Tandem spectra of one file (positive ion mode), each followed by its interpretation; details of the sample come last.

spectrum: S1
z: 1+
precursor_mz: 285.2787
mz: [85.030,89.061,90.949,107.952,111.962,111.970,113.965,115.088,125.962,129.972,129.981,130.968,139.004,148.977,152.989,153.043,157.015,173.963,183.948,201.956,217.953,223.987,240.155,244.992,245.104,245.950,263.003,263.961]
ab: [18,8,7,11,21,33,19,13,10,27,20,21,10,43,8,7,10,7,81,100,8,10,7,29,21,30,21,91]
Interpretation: Composition C18H37O2+; not identified further. A better scan would help confirm this. Some main peaks are unassigned, so the spectrum may be mixed. tR 0.5 min.

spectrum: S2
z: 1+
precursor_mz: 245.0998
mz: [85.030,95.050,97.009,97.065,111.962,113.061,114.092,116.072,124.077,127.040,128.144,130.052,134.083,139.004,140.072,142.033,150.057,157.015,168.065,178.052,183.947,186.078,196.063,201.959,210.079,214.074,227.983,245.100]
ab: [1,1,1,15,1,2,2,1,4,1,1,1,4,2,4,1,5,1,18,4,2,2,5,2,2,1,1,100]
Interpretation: Fragments with one fitting formula: 114.092 C6H12NO+. tR 0.5 min.

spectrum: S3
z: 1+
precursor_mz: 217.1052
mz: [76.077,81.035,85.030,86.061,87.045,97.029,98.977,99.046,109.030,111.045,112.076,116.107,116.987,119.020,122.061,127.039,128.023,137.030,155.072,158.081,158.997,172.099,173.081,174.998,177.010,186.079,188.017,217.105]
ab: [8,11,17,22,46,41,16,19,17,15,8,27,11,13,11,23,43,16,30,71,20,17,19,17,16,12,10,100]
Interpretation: Best ion formula, uncertain: C9H14N4NaO+. A better scan would help confirm this. tR 0.5 min.

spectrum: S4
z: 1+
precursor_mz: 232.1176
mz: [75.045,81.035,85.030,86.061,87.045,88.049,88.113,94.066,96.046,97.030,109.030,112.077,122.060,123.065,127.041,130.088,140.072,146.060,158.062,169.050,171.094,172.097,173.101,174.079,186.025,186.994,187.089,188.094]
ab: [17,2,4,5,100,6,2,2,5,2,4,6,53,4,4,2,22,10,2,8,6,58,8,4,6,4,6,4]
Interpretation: Best ion formula, uncertain: C10H18NO5+. tR 0.5 min.
Candidates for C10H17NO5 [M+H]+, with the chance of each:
- 2-[acetyl(2-acetyloxyethyl)amino]ethyl acetate, CC(=O)OCCN(CCOC(C)=O)C(C)=O (20%)
- other (80%)
Peak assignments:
- 75.045 = C3H7O2+ loss of C7H11NO3
- 87.045 = C4H7O2+ loss of C6H11NO3
- 122.060 = C7H8NO+ loss of C3H10O4
- 146.060 = C9H8NO+ loss of CH10O4
- 169.050 = C8H9O4+ loss of C2H9NO
- 172.097 = C8H14NO3+ loss of C2H4O2

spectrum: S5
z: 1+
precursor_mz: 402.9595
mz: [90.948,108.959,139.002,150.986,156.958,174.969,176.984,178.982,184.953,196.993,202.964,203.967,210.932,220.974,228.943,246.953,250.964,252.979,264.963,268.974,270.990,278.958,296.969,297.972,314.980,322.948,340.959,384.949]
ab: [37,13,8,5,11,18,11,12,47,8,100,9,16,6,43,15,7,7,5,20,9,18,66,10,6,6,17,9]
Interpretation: Reads as inorganic or metal-containing ion. tR 0.6 min.

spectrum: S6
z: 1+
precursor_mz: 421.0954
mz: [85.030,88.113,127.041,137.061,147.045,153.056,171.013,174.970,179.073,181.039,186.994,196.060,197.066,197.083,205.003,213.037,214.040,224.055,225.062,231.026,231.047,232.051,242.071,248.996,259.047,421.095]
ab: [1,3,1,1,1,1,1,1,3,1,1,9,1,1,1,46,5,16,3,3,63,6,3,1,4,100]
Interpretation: C14H22NaO13+; most likely C14H22O13 as [M+Na]+. No structure assigned. tR 0.6 min.
Candidates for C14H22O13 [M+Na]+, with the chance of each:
- Ammonium alginate, COC1OC(C(=O)O)C(OC2OC(C(=O)O)C(OC)C(O)C2O)C(O)C1O (26%)
- COC(=O)C1OC(OC2OC(C(=O)OC)C(O)C(O)C2O)C(O)C(O)C1O (5%)
- COC(=O)C1OC(OC2C(O)OC(C(=O)OC)C(O)C2O)C(O)C(O)C1O (3%)
- COC1C(C(=O)O)OC(OC2C(C(=O)O)OC(O)C(O)C2OC)C(O)C1O (3%)
- other (63%)
Peak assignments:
- 213.037 = C7H10NaO6+
- 225.062 = C7H13O8+ loss of C7H9NaO5
- 231.047 = C7H12NaO7+ loss of C7H10O6
- 259.047 = C10H11O8+ loss of C4H11NaO5
- 421.095 = precursor

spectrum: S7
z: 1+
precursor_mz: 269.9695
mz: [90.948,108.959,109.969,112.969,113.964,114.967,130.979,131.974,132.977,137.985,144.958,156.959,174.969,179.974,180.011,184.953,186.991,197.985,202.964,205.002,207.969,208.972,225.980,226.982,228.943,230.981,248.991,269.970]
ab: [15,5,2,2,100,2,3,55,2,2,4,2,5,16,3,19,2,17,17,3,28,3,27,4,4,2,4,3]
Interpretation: Reads as inorganic or metal-containing ion. tR 0.6 min.

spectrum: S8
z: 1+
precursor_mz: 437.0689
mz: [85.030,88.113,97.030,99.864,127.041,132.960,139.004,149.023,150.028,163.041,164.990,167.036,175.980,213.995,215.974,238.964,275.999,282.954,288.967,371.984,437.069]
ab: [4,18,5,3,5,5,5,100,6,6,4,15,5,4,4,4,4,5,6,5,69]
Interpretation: C14H22KO13+; most likely C14H22O13 as [M+K]+. No structure assigned. This ion alone may not settle the call. tR 0.6 min.
Peak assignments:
- 149.023 = C8H5O3+
- 437.069 = precursor

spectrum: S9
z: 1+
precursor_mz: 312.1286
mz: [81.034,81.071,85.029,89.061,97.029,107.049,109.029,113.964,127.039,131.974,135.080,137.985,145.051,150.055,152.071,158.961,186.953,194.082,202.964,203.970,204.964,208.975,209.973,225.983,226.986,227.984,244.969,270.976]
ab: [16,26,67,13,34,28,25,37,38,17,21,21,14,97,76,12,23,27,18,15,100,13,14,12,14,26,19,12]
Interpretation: Fragments with one fitting formula: 109.029 C6H5O2+, 97.029 C5H5O2+, 85.029 C4H5O2+, 81.071 C6H9+, 81.034 C5H5O+. tR 0.6 min.

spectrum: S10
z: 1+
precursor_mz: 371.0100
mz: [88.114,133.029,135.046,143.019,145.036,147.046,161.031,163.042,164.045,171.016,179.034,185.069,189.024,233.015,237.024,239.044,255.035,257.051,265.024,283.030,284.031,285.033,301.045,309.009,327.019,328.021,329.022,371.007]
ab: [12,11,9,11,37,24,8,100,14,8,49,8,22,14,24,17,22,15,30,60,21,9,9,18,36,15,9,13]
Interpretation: Not annotated. tR 0.6 min.

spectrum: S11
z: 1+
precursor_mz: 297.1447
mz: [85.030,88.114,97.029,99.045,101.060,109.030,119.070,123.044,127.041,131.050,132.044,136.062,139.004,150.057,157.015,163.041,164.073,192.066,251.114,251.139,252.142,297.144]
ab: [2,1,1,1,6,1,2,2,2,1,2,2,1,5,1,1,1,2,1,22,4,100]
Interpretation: Best ion formula, uncertain: C14H21N2O5+. tR 0.6 min.
Candidates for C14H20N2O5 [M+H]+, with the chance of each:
- CCCCCNC(Cc1ccc(O)c([N+](=O)[O-])c1)C(=O)O (in silico) (6%)
- CCCC(C)NC(Cc1ccc(O)c([N+](=O)[O-])c1)C(=O)O (4%)
- other (90%)
Peak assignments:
- 101.060 = C5H9O2+ loss of C9H12N2O3
- 119.070 = C5H11O3+ loss of C9H10N2O2
- 123.044 = C7H7O2+ loss of C7H14N2O3
- 132.044 = C8H6NO+ loss of C6H15NO4
- 192.066 = C10H10NO3+ loss of C4H11NO2
- 251.139 = C13H19N2O3+ loss of CH2O2
- 297.144 = precursor

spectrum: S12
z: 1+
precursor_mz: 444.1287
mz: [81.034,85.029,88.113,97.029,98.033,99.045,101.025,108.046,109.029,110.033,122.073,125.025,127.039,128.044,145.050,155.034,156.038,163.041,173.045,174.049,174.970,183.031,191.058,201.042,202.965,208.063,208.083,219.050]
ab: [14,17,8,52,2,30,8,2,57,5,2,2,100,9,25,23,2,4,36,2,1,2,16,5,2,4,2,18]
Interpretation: Fragments with one fitting formula: 99.045 C5H7O2+, 97.029 C5H5O2+, 88.113 C5H14N+, 85.029 C4H5O2+, 81.034 C5H5O+. tR 0.6 min.

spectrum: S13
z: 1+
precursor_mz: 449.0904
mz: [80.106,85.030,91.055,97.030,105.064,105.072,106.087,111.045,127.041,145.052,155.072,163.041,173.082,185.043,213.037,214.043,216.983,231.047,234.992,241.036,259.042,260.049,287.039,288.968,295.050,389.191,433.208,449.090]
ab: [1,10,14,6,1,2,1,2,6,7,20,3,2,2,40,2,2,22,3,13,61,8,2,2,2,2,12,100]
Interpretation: [M+Na]+ of C15H22O14; a weak lead is COC(=O)C1OC(OC2(C(=O)OC)OC(C(=O)OC)C(O)C2O)C(O)C(O)C1O or something close to it. tR 0.6 min.
Candidates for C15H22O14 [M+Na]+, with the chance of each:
- COC(=O)C1OC(OC2(C(=O)OC)OC(C(=O)OC)C(O)C2O)C(O)C(O)C1O (28%)
- COC1C(C(=O)O)OC(OC2C(C(=O)O)OC(O)C(O)C2OC(C)=O)C(O)C1O (in silico) (5%)
- other (67%)
Peak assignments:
- 91.055 = C7H7+
- 97.030 = C5H5O2+
- 213.037 = C7H10NaO6+
- 231.047 = C7H12NaO7+
- 234.992 = C3H7O12+
- 241.036 = C10H9O7+
- 259.042 = C8H12NaO8+ loss of C7H10O6
- 449.090 = precursor

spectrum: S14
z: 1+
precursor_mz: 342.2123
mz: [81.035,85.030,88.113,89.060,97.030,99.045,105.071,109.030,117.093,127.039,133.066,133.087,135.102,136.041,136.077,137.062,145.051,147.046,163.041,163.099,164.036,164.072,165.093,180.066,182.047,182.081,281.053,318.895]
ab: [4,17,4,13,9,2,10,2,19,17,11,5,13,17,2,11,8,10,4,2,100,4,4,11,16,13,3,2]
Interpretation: Fragments with one fitting formula: 135.102 C6H15O3+, 133.087 C6H13O3+, 89.060 C4H9O2+. tR 0.6 min.

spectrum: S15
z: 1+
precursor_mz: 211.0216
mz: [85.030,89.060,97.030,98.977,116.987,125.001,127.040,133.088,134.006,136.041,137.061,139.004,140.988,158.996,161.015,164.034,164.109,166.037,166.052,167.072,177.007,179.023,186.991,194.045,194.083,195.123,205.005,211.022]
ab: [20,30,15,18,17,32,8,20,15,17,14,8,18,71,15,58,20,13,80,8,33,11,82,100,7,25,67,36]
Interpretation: Composition C7H8NaO6+; not identified further. This ion alone may not settle the call. Some main peaks are unassigned, so the spectrum may be mixed. tR 0.6 min.

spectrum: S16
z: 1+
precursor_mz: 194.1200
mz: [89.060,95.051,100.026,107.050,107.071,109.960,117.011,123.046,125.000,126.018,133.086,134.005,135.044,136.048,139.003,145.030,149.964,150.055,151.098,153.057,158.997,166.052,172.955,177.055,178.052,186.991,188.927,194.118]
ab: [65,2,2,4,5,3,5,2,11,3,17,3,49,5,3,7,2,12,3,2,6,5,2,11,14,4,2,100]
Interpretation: C11H16NO2+; most likely C11H15NO2 as [M+H]+. No structure assigned. tR 0.6 min.
Peak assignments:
- 107.050 = C7H7O+ loss of C4H9NO
- 135.044 = C8H7O2+ loss of C3H9N
- 150.055 = C8H8NO2+ loss of C3H8
- 194.118 = precursor

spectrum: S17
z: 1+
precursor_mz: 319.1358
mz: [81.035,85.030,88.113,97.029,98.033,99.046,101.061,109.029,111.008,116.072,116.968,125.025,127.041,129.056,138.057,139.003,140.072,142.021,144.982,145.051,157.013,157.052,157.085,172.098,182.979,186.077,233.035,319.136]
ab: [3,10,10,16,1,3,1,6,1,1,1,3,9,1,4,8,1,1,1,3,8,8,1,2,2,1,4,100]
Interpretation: Fragments with one fitting formula: 129.056 C6H9O3+, 116.072 C5H10NO2+, 111.008 C5H3O3+, 109.029 C6H5O2+, 101.061 C5H9O2+, 97.029 C5H5O2+, 88.113 C5H14N+. tR 0.6 min.

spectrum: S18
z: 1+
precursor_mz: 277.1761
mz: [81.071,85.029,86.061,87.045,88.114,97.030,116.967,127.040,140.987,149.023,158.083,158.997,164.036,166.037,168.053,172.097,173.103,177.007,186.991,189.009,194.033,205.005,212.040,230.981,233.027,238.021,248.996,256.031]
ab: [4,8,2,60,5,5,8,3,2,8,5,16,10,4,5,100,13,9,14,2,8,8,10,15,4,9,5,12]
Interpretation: Best ion formula, uncertain: C12H25N2O5+. A better scan would help confirm this. tR 0.6 min.
Peak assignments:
- 85.029 = C4H5O2+ loss of C8H20N2O3
- 87.045 = C4H7O2+ loss of C8H18N2O3
- 149.023 = C8H5O3+ loss of C4H20N2O2
- 172.097 = C8H14NO3+ loss of C4H11NO2

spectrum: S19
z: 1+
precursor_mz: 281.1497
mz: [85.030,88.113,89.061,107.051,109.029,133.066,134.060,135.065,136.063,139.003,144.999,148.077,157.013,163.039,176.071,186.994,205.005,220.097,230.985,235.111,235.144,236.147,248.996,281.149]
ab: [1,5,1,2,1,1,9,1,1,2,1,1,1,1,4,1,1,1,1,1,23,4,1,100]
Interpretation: Best ion formula, uncertain: C14H21N2O4+. Likely class: Carboxylic acids and derivatives. tR 0.6 min.
Candidates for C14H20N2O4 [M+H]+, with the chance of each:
- CCC(C)C(N=Cc1c(CO)cnc(C)c1O)C(=O)O (17%)
- Val-Tyr, CC(C)C(N)C(=O)NC(Cc1ccc(O)cc1)C(=O)O (3%)
- other (80%)
Peak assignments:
- 88.113 = C5H14N+ loss of C9H7NO4
- 109.029 = C6H5O2+ loss of C8H16N2O2
- 134.060 = C8H8NO+ loss of C6H13NO3
- 163.039 = C9H7O3+ loss of C5H14N2O
- 176.071 = C10H10NO2+ loss of C4H11NO2
- 220.097 = C12H14NO3+ loss of C2H7NO
- 235.144 = C13H19N2O2+ loss of CH2O2
- 281.149 = precursor

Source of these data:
Organism: Zea mays
Acquired on: Q-Exactive
Method: Q-Exactive LC-MS/MS
Health: infected
Project: 3D-Maize I
Tags: Maize, Metabolomics, LC-MS/MS
